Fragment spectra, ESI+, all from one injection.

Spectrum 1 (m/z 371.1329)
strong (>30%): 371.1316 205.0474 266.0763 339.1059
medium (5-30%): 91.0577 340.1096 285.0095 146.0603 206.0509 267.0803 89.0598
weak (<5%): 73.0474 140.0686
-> Mass differences fit CH4O to 339.1059. By mass alone: 89.0598 C4H9O2+. tR 0.6 min.

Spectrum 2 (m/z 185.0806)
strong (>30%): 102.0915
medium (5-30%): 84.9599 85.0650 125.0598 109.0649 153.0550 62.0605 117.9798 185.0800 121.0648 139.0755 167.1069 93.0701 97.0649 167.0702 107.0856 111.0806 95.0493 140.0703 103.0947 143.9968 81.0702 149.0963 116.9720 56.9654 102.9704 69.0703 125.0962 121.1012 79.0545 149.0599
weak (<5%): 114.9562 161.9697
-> The ion is C9H13O4+. Some main peaks are unassigned, so the spectrum may be mixed. tR 0.6 min.

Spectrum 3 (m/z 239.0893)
strong (>30%): 195.1228 239.0892 [C10H16NaO5+ (precursor)] 89.0599 [C4H9O2+]
medium (5-30%): 133.0860 [C6H13O3+] 105.0336 [C7H5O+] 163.0755 [C10H11O2+ (H5NaO3 lost)] 59.0497 [C3H7O+] 177.1123 151.0968 [C6H15O4+ (C4HNaO lost)]
weak (<5%): 107.0704 [C4H11O3+]
-> Ion formula probably C10H16NaO5+. This scan alone may not settle the call. tR 0.6 min.

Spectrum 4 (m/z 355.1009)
strong (>30%): 355.1005 [C14H20NaO9+ (precursor)]
medium (5-30%): 192.0395 [C8H9NaO4+•] 193.0466 [C8H10NaO4+] 140.0684
weak (<5%): 234.9897 73.0288 [C3H5O2+] 121.0647 [C8H9O+] 89.0599 [C4H9O2+] 249.1849 85.0284 [C4H5O2+] 139.0749 [C8H11O2+] 185.0421 [C6H10NaO5+] 91.0576 324.3503 211.0070 [C3H8NaO9+] 99.0443 [C5H7O2+] 107.0853 [C8H11+] 150.8893 93.9296 176.0700 198.8630 67.0336 78.9747
-> Ion formula probably C14H20NaO9+. tR 0.6 min.
Chance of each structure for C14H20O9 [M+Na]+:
  COc1ccc(O)c(OC2OC(CO)C(O)C(O)C2O)c1OC, p=0.12
  Koaburaside, COc1cc(OC2OC(CO)C(O)C(O)C2O)cc(OC)c1O, p=0.05
  other, p=0.83

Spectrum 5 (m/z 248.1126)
strong (>30%): 102.0551 [C4H8NO2+] 202.1073 [C9H16NO4+ (CH2O2 lost)] 201.0440
medium (5-30%): 56.0501 [C3H6N+] 173.0486 74.0604 [C3H8NO+] 219.0546 167.1068 229.0381 161.0964 124.0872 73.0289 [C3H5O2+] 85.0649 [C5H9O+] 123.0804 191.0590 195.1013 109.0649 [C7H9O+] 151.0753 [C9H11O2+ (CH7NO4 lost)] 213.0761 [C10H13O5+ (H2O + NH3 lost)] 99.0443 [C5H7O2+] 101.0598 [C5H9O2+] 84.9599 121.0648 [C8H9O+] 121.1012 81.0701 [C6H9+] 85.0286 [C4H5O2+] 56.9654 181.0861 125.0959 149.0964 167.0710 [C9H11O3+ (CH7NO3 lost)] 107.0863 [C8H11+]
weak (<5%): 237.0649 95.0493 [C6H7O+] 153.0550 [C8H9O3+ (C2H9NO3 lost)] 125.0598 [C7H9O2+]
-> Ion formula probably C10H18NO6+. tR 0.7 min.

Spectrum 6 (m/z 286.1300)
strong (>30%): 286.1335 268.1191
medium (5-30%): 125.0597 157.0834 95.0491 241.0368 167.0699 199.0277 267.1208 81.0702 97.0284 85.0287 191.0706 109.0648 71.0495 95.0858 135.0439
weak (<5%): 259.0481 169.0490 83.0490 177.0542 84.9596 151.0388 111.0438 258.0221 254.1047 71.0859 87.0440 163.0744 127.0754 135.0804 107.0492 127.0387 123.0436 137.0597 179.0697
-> Mass differences fit H2O to 268.1191, CH4O to 254.1047. By mass alone: 95.0858 C7H11+, 87.0440 C4H7O2+, 85.0287 C4H5O2+, 81.0702 C6H9+, 71.0859 C5H11+. tR 0.7 min.

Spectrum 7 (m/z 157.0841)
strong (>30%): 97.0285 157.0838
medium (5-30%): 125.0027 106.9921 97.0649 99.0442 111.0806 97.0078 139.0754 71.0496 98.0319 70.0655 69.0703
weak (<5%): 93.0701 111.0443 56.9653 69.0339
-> Ion formula probably C6H14NaO3+. Some main peaks are unassigned, so the spectrum may be mixed. tR 0.7 min.

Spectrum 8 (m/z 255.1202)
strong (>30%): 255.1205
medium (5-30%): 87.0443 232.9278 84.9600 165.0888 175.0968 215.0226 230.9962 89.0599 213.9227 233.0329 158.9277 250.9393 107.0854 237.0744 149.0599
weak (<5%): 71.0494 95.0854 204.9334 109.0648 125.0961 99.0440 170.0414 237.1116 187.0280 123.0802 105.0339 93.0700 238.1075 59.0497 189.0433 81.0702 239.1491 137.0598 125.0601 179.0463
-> Ion formula probably C11H20NaO5+. This scan alone may not settle the call. tR 0.7 min.

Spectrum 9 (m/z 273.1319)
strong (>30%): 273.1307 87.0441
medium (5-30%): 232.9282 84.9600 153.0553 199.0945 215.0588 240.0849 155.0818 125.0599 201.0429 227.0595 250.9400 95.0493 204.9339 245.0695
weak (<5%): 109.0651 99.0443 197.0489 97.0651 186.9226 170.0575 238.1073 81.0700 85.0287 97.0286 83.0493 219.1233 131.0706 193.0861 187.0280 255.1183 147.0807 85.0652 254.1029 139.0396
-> Ion formula probably C11H22NaO6+. tR 0.7 min.

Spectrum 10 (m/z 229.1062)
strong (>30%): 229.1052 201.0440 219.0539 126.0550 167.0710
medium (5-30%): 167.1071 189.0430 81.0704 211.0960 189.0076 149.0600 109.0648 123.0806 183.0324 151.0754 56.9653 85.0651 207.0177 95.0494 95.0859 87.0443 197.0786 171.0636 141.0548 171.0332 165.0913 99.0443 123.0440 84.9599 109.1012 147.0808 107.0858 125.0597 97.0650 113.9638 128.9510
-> Ion formula probably C9H18NaO5+. This scan alone may not settle the call. tR 0.7 min.

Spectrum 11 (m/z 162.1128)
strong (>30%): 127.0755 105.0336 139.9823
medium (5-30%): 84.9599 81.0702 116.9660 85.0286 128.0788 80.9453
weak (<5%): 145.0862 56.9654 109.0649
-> C7H16NO3+; most likely C7H12O3 as [M+NH4]+. No structure assigned. Some main peaks are unassigned, so the spectrum may be mixed. tR 0.7 min.

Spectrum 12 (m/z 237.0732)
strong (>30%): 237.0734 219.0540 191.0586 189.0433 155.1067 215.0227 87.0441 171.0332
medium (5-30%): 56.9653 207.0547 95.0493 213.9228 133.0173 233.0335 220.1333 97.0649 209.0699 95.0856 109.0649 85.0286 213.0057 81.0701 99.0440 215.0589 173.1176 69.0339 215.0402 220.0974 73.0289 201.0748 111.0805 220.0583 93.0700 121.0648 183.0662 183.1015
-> Ion formula probably C10H14NaO5+. This scan alone may not settle the call. Some main peaks are unassigned, so the spectrum may be mixed. tR 0.7 min.

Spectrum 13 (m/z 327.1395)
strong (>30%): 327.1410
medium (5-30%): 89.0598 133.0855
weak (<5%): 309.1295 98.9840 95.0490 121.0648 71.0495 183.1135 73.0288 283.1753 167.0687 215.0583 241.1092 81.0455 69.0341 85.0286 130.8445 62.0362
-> Mass differences fit H2O to 309.1295. Tentative formulas, best first: C11H23N2O9+ (score 0.61, explains 71%); C14H24NaO7+ (score 0.13, explains 78%). Top candidate: [M+H]+ of C11H22N2O9. If C11H23N2O9+: peaks explained: 309.1295 C11H21N2O8+, 183.1135 C9H15N2O2+, 133.0855 C6H13O3+, 121.0648 C8H9O+, 95.0490 C6H7O+, 89.0598 C4H9O2+, 85.0286 C4H5O2+, 81.0455 C4H5N2+, 73.0288 C3H5O2+, 71.0495 C4H7O+, 69.0341 C4H5O+. tR 0.7 min.

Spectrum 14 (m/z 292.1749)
strong (>30%): 123.0440 [C7H7O2+] 109.0649 [C7H9O+] 139.0390 [C7H7O3+] 128.0340 [C5H6NO3+] 99.0442 [C5H7O2+] 193.0866 [C11H13O3+ (C2H13NO3 lost)] 165.0918 [C10H13O2+]
medium (5-30%): 95.0493 [C6H7O+] 125.0603 [C7H9O2+] 81.0705 [C6H9+] 71.0497 [C4H7O+] 165.0540 141.0546 [C7H9O3+] 123.0802 95.0855 [C7H11+] 151.0750 [C9H11O2+] 107.0856 [C8H11+] 69.0340 [C4H5O+] 101.0599 [C5H9O2+] 113.0603 [C6H9O2+] 119.0859 [C9H11+] 183.0676 130.9801 147.9601 67.0812 132.1030 [C6H14NO2+] 84.0807 [C5H10N+] 67.9695 61.0783
-> Ion formula probably C13H26NO6+. Another ion of the same compound would help confirm this. tR 0.7 min.

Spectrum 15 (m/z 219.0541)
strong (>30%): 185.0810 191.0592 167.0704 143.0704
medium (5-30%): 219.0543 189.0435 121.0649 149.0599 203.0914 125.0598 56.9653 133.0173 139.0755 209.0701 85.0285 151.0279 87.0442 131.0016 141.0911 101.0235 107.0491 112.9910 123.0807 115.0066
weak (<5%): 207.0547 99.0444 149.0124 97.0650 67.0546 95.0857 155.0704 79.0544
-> Probably not a sample metabolite as such: calcium adduct ion, CaC7H15O5+. This scan alone may not settle the call. tR 0.7 min.

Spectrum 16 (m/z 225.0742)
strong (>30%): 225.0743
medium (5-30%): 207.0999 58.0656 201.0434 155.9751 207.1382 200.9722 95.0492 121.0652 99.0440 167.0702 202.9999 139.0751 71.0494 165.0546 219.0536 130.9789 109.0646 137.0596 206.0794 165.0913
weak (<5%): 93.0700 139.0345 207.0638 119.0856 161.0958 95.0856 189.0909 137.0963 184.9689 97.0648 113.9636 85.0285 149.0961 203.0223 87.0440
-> Ion formula probably C9H14NaO5+. This scan alone may not settle the call. tR 0.7 min.

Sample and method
Source: Homo sapiens
Acquired on: Q Exactive
Study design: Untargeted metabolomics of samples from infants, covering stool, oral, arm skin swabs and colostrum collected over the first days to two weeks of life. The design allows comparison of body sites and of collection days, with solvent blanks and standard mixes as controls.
This injection: time: day 2; material: arm skin swab; method: C18 reverse phase, positive ESI, Q Exactive; extract: ethanol-water (9:1)
Keywords: SEED, untargeted metabolomics, fecal
